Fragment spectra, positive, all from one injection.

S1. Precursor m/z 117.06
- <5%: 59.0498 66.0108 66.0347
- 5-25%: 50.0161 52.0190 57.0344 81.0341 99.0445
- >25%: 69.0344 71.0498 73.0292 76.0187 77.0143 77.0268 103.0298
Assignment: Fragments with one fitting formula: 52.0190 C3H2N+. RT 17.4 min. Collision energy 30.

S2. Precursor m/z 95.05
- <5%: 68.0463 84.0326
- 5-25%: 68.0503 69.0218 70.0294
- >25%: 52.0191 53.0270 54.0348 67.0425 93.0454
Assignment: Fragments with one fitting formula: 54.0348 C3H4N+, 52.0191 C3H2N+. The spectrum may be mixed. RT 17.4 min. Collision energy 30.

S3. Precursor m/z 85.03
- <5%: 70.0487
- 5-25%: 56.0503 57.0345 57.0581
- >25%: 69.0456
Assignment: Fragments with one fitting formula: 57.0345 C3H5O+. The spectrum may be mixed. RT 17.4 min. Collision energy 30.

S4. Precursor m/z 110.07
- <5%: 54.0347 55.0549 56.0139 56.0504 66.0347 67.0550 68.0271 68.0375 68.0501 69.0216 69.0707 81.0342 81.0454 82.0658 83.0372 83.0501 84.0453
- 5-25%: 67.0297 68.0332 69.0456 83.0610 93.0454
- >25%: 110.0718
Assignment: Fragments with one fitting formula: 93.0454 C5H5N2+, 83.0610 C4H7N2+, 81.0454 C4H5N2+, 68.0501 C4H6N+, 67.0297 C3H3N2+, 56.0504 C3H6N+, 55.0549 C4H7+. RT 17.4 min. Collision energy 30.

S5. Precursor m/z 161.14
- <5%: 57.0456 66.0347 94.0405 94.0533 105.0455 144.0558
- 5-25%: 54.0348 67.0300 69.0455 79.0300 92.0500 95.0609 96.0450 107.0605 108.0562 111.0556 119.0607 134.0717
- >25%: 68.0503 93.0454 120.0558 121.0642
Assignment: No annotation. RT 17.4 min. Collision energy 30.

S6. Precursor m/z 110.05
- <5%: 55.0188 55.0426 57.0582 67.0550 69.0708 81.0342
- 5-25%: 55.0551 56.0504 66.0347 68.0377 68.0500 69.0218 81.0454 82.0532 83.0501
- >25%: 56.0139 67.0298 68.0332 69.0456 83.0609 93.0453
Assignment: Fragments with one fitting formula: 93.0453 C5H5N2+, 81.0454 C4H5N2+, 69.0456 C3H5N2+, 67.0298 C3H3N2+, 66.0347 C4H4N+, 56.0504 C3H6N+, 56.0139 C2H2NO+. The spectrum may be mixed. RT 17.4 min. Collision energy 30.

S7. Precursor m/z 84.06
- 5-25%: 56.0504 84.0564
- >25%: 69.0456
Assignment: Unassigned. RT 17.4 min. Collision energy 30.

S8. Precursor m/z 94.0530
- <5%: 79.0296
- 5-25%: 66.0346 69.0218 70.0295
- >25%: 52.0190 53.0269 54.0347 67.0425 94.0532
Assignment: Fragments with one fitting formula: 66.0346 C4H4N+, 54.0347 C3H4N+, 52.0190 C3H2N+. RT 17.4 min. Collision energy 30.

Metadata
Sample origin: Zea mays
Acquired on: Thermo Q Exactive Orbitrap
Sample metadata: treatment: control temperature (normal day / normal night); material: Maize kernel; time: 16 days after pollination; method: positive mode; chromatography: Reversed phase; ACE Excel 2 C18-PFP (100 x 2.1mm, 2um)
Project: 2014 Biotron Experiment Metabolites
Accession: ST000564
